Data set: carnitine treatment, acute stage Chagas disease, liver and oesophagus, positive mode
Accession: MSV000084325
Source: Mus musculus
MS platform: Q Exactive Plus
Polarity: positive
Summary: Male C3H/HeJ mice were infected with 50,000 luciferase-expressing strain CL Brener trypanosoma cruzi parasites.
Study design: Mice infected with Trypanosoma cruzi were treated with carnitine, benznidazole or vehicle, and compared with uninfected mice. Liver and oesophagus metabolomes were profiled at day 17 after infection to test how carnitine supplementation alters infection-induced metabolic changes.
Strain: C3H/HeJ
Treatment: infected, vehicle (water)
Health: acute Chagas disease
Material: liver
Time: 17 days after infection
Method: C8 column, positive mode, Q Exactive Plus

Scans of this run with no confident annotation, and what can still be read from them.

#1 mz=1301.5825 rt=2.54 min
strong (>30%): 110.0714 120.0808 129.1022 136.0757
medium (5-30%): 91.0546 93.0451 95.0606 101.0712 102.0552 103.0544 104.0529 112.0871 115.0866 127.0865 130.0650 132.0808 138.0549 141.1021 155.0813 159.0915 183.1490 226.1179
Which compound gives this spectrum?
Low-mass fragments fit 159.0915 C10H11N2+, 132.0808 C9H10N+, 130.0650 C9H8N+, 120.0808 C8H10N+, 115.0866 C5H11N2O+, 112.0871 C5H10N3+, 110.0714 C5H8N3+, 103.0544 C8H7+, 102.0552 C4H8NO2+, 101.0712 C4H9N2O+, 95.0606 C5H7N2+, 93.0451 C5H5N2+, 91.0546 C7H7+. Commonly read as 159.0915 (tryptophan immonium), 130.0650 (indole methylene), 120.0808 (phenylalanine immonium), though other structures fit.

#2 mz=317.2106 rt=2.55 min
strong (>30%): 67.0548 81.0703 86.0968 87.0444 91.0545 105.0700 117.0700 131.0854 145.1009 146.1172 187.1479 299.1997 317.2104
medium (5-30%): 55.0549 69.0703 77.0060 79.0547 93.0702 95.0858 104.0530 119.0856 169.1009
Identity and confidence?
Low-mass fragments fit 169.1009 C13H13+, 145.1009 C11H13+, 131.0854 C10H11+, 119.0856 C9H11+, 117.0700 C9H9+, 105.0700 C8H9+, 95.0858 C7H11+, 93.0702 C7H9+, 91.0545 C7H7+, 87.0444 C4H7O2+, 86.0968 C5H12N+, 81.0703 C6H9+, 79.0547 C6H7+, 69.0703 C5H9+, 67.0548 C5H7+, 55.0549 C4H7+. Commonly read as 91.0545 (benzyl or tropylium), 86.0968 (leucine or isoleucine immonium), though other structures fit.

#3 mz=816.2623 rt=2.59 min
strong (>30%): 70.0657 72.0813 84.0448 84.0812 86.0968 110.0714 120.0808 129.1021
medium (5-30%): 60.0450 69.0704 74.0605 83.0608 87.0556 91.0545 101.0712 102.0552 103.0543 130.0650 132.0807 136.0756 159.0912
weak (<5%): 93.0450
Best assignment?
Low-mass fragments fit 159.0912 C10H11N2+, 132.0807 C9H10N+, 130.0650 C9H8N+, 120.0808 C8H10N+, 110.0714 C5H8N3+, 103.0543 C8H7+, 102.0552 C4H8NO2+, 101.0712 C4H9N2O+, 91.0545 C7H7+, 87.0556 C3H7N2O+, 86.0968 C5H12N+, 84.0812 C5H10N+, 84.0448 C4H6NO+, 83.0608 C4H7N2+, 74.0605 C3H8NO+, 72.0813 C4H10N+, 70.0657 C4H8N+, 69.0704 C5H9+, 60.0450 C2H6NO+. Commonly read as 120.0808 (phenylalanine immonium), 110.0714 (histidine immonium), 84.0812 (lysine or pipecolate immonium), though other structures fit.

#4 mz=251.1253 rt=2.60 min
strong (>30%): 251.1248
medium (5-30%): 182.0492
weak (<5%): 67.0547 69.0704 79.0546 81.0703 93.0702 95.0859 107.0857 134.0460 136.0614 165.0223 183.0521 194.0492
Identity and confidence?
Composition C12H20NaO4+; not identified further. This ion alone may not settle the call.

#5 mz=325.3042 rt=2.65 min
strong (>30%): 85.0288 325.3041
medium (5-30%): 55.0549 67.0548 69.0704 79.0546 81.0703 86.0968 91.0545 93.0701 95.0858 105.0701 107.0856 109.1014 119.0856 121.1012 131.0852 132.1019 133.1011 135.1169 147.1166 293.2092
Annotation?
Low-mass fragments fit 121.1012 C9H13+, 119.0856 C9H11+, 109.1014 C8H13+, 107.0856 C8H11+, 105.0701 C8H9+, 95.0858 C7H11+, 93.0701 C7H9+, 91.0545 C7H7+, 86.0968 C5H12N+, 85.0288 C4H5O2+, 81.0703 C6H9+, 79.0546 C6H7+, 69.0704 C5H9+, 67.0548 C5H7+, 55.0549 C4H7+. Commonly read as 86.0968 (leucine or isoleucine immonium), though other structures fit.

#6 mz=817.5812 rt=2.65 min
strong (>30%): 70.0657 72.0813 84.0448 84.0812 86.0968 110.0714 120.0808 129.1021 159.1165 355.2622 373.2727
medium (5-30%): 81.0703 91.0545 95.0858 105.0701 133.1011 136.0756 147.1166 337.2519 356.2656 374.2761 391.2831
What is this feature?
Low-mass fragments fit 159.1165 C12H15+, 147.1166 C11H15+, 133.1011 C10H13+, 120.0808 C8H10N+, 110.0714 C5H8N3+, 105.0701 C8H9+, 95.0858 C7H11+, 91.0545 C7H7+, 86.0968 C5H12N+, 84.0812 C5H10N+, 84.0448 C4H6NO+, 81.0703 C6H9+, 72.0813 C4H10N+, 70.0657 C4H8N+. Commonly read as 120.0808 (phenylalanine immonium), 110.0714 (histidine immonium), 91.0545 (benzyl or tropylium), though other structures fit.

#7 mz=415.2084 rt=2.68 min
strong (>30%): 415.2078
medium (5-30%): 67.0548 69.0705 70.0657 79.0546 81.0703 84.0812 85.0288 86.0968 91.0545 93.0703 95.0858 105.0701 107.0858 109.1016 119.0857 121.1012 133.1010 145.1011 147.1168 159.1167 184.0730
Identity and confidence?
Low-mass fragments fit 159.1167 C12H15+, 147.1168 C11H15+, 145.1011 C11H13+, 133.1010 C10H13+, 121.1012 C9H13+, 119.0857 C9H11+, 109.1016 C8H13+, 107.0858 C8H11+, 105.0701 C8H9+, 95.0858 C7H11+, 93.0703 C7H9+, 91.0545 C7H7+, 86.0968 C5H12N+, 85.0288 C4H5O2+, 84.0812 C5H10N+, 81.0703 C6H9+, 79.0546 C6H7+, 70.0657 C4H8N+, 69.0705 C5H9+, 67.0548 C5H7+. Commonly read as 91.0545 (benzyl or tropylium), 84.0812 (lysine or pipecolate immonium), 70.0657 (proline immonium), though other structures fit. Ranked ion formulas (unconfirmed): C19H31N2O8+ (100% of fragment height).

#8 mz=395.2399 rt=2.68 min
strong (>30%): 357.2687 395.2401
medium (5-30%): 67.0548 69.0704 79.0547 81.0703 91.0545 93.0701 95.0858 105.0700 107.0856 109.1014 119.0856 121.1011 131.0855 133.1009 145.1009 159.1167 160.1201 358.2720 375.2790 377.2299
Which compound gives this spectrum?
Precursor loses H2O to 377.2299. Low-mass fragments fit 159.1167 C12H15+, 145.1009 C11H13+, 133.1009 C10H13+, 131.0855 C10H11+, 121.1011 C9H13+, 119.0856 C9H11+, 109.1014 C8H13+, 107.0856 C8H11+, 105.0700 C8H9+, 95.0858 C7H11+, 93.0701 C7H9+, 91.0545 C7H7+, 81.0703 C6H9+, 79.0547 C6H7+, 69.0704 C5H9+, 67.0548 C5H7+. Commonly read as 91.0545 (benzyl or tropylium), though other structures fit.

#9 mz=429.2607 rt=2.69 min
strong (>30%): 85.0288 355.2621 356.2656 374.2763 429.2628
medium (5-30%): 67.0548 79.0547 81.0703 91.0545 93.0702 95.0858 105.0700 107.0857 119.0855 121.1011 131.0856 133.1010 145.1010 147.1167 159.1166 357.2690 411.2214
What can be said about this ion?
Composition C24H38NaO5+; not identified further. Likely class: Steroids and steroid derivatives.
Fragment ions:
  67.0548 C5H7+
  79.0547 C6H7+
  81.0703 C6H9+
  85.0288 C4H5O2+
  91.0545 C7H7+
  93.0702 C7H9+
  95.0858 C7H11+
  105.0700 C8H9+
  107.0857 C8H11+
  119.0855 C9H11+
  121.1011 C9H13+
  131.0856 C10H11+
  133.1010 C10H13+
  145.1010 C11H13+
  147.1167 C11H15+
  159.1166 C12H15+
  355.2621 C22H36NaO2+ loss of C2H2O3
  429.2628 C24H38NaO5+ (precursor)

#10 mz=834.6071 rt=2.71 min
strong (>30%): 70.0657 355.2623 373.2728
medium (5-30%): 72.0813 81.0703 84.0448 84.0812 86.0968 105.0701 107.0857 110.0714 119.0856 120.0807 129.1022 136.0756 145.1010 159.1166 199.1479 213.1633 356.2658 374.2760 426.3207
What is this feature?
[2M+NH4]+ of C24H40O5; best candidate, uncertain: cholic acid, CC(CCC(=O)O)C1CCC2C3C(O)CC4CC(O)CCC4(C)C3CC(O)C12C. Likely class: Steroids and steroid derivatives. This ion alone may not settle the call.
Fragment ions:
  70.0657 C4H8N+
  72.0813 C4H10N+
  81.0703 C6H9+
  84.0448 C4H6NO+
  84.0812 C5H10N+
  86.0968 C5H12N+
  105.0701 C8H9+
  107.0857 C8H11+
  119.0856 C9H11+
  120.0807 C8H10N+
  136.0756 C8H10NO+
  145.1010 C11H13+
  159.1166 C12H15+
  199.1479 C15H19+
  213.1633 C16H21+
  355.2623 C24H35O2+
  373.2728 C24H37O3+
  426.3207 C24H44NO5+

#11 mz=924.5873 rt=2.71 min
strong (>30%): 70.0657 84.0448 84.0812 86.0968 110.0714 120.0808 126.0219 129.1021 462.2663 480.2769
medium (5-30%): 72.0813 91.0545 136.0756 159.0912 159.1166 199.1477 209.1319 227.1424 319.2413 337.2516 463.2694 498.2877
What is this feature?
Low-mass fragments fit 159.1166 C12H15+, 159.0912 C10H11N2+, 120.0808 C8H10N+, 110.0714 C5H8N3+, 91.0545 C7H7+, 86.0968 C5H12N+, 84.0812 C5H10N+, 84.0448 C4H6NO+, 72.0813 C4H10N+, 70.0657 C4H8N+. Commonly read as 120.0808 (phenylalanine immonium), 110.0714 (histidine immonium), 86.0968 (leucine or isoleucine immonium), though other structures fit.

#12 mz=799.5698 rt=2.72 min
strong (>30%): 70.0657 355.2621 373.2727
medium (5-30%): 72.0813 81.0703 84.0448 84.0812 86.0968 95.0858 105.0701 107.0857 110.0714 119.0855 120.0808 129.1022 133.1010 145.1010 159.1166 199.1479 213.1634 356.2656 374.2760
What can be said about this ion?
Low-mass fragments fit 159.1166 C12H15+, 145.1010 C11H13+, 133.1010 C10H13+, 120.0808 C8H10N+, 119.0855 C9H11+, 110.0714 C5H8N3+, 107.0857 C8H11+, 105.0701 C8H9+, 95.0858 C7H11+, 86.0968 C5H12N+, 84.0812 C5H10N+, 84.0448 C4H6NO+, 81.0703 C6H9+, 72.0813 C4H10N+, 70.0657 C4H8N+. Commonly read as 86.0968 (leucine or isoleucine immonium), 84.0812 (lysine or pipecolate immonium), 70.0657 (proline immonium), though other structures fit.

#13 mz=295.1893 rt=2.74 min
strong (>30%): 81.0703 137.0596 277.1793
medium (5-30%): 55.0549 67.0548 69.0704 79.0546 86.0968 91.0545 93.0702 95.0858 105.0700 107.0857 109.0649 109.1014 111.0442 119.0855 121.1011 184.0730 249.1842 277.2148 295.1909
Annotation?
Precursor loses H2O to 277.1793, CH2O2 to 249.1842. Low-mass fragments fit 121.1011 C9H13+, 119.0855 C9H11+, 111.0442 C6H7O2+, 109.1014 C8H13+, 109.0649 C7H9O+, 107.0857 C8H11+, 105.0700 C8H9+, 95.0858 C7H11+, 93.0702 C7H9+, 91.0545 C7H7+, 86.0968 C5H12N+, 81.0703 C6H9+, 79.0546 C6H7+, 69.0704 C5H9+, 67.0548 C5H7+, 55.0549 C4H7+.

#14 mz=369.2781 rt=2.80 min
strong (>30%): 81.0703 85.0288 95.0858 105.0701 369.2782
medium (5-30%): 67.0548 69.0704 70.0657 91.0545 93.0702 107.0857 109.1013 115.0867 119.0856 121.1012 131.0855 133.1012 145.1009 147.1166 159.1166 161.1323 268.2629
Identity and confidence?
Low-mass fragments fit 161.1323 C12H17+, 159.1166 C12H15+, 147.1166 C11H15+, 145.1009 C11H13+, 133.1012 C10H13+, 131.0855 C10H11+, 121.1012 C9H13+, 119.0856 C9H11+, 115.0867 C5H11N2O+, 109.1013 C8H13+, 107.0857 C8H11+, 105.0701 C8H9+, 95.0858 C7H11+, 93.0702 C7H9+, 91.0545 C7H7+, 85.0288 C4H5O2+, 81.0703 C6H9+, 70.0657 C4H8N+, 69.0704 C5H9+, 67.0548 C5H7+. Commonly read as 91.0545 (benzyl or tropylium), 70.0657 (proline immonium), though other structures fit.

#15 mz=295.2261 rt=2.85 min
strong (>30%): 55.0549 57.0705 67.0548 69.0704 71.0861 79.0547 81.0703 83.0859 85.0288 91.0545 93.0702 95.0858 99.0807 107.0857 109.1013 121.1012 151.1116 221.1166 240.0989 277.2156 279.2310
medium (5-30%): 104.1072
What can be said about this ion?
Precursor loses H2O to 277.2156. Low-mass fragments fit 121.1012 C9H13+, 109.1013 C8H13+, 107.0857 C8H11+, 104.1072 C5H14NO+, 99.0807 C6H11O+, 95.0858 C7H11+, 93.0702 C7H9+, 91.0545 C7H7+, 85.0288 C4H5O2+, 83.0859 C6H11+, 81.0703 C6H9+, 79.0547 C6H7+, 71.0861 C5H11+, 69.0704 C5H9+, 67.0548 C5H7+, 57.0705 C4H9+, 55.0549 C4H7+. Commonly read as 104.1072 (choline), 91.0545 (benzyl or tropylium), though other structures fit.

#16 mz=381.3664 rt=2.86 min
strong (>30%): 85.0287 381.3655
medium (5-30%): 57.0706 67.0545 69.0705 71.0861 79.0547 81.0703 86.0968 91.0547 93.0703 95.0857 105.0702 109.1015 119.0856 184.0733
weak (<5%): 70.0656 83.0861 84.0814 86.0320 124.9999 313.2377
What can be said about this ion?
Low-mass fragments fit 119.0856 C9H11+, 109.1015 C8H13+, 105.0702 C8H9+, 95.0857 C7H11+, 93.0703 C7H9+, 91.0547 C7H7+, 86.0968 C5H12N+, 85.0287 C4H5O2+, 81.0703 C6H9+, 79.0547 C6H7+, 71.0861 C5H11+, 69.0705 C5H9+, 67.0545 C5H7+, 57.0706 C4H9+.

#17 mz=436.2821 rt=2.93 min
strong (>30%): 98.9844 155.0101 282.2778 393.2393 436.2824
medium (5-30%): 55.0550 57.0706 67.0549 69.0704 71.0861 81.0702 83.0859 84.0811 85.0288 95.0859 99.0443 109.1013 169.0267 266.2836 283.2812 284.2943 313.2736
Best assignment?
Tentatively the lipid LPE 16:0 (C21H44NO7P, [M+H-H2O]+).
Fragment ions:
  55.0550 C4H7+
  57.0706 C4H9+
  67.0549 C5H7+
  69.0704 C5H9+
  71.0861 C5H11+
  81.0702 C6H9+
  83.0859 C6H11+
  84.0811 C5H10N+
  85.0288 C4H5O2+
  95.0859 C7H11+
  98.9844 H4O4P+
  99.0443 C5H7O2+
  109.1013 C8H13+
  155.0101 C3H8O5P+
  169.0267 C4H10O5P+
  266.2836 C18H36N+ loss of C3H7O6P
  284.2943 C18H38NO+ loss of C3H5O5P
  313.2736 C19H37O3+ loss of C2H6NO3P
  393.2393 C19H38O6P+ loss of C2H5N
  436.2824 C21H43NO6P+ (precursor)

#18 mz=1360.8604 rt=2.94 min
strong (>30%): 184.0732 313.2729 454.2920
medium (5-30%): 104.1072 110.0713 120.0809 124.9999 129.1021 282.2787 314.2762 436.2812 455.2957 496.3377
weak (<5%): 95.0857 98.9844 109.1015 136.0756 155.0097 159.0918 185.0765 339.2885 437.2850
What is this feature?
Low-mass fragments fit 120.0809 C8H10N+, 110.0713 C5H8N3+, 104.1072 C5H14NO+.

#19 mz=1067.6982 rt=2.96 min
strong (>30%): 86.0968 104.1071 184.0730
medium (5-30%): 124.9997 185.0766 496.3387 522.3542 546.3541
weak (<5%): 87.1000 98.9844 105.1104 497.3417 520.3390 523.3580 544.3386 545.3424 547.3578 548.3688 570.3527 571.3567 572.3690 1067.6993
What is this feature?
Low-mass fragments fit 104.1071 C5H14NO+, 86.0968 C5H12N+. Commonly read as 104.1071 (choline), though other structures fit.

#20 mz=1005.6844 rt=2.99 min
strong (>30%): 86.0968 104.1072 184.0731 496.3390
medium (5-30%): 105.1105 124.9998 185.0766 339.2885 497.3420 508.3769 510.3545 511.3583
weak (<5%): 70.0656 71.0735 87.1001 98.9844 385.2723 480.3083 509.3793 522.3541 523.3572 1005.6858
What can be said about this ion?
Low-mass fragments fit 104.1072 C5H14NO+, 86.0968 C5H12N+. Commonly read as 104.1072 (choline), though other structures fit.

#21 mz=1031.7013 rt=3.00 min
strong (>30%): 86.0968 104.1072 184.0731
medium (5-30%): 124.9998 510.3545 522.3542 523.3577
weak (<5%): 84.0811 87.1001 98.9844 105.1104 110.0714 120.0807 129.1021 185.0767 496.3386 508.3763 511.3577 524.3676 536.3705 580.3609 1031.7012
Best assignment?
Low-mass fragments fit 104.1072 C5H14NO+, 86.0968 C5H12N+. Commonly read as 104.1072 (choline), though other structures fit.

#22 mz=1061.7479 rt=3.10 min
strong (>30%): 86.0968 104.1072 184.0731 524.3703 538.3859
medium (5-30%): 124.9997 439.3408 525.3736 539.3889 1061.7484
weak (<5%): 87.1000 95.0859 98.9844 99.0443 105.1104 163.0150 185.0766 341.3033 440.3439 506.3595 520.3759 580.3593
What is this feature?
Low-mass fragments fit 104.1072 C5H14NO+, 86.0968 C5H12N+. Commonly read as 104.1072 (choline), though other structures fit.
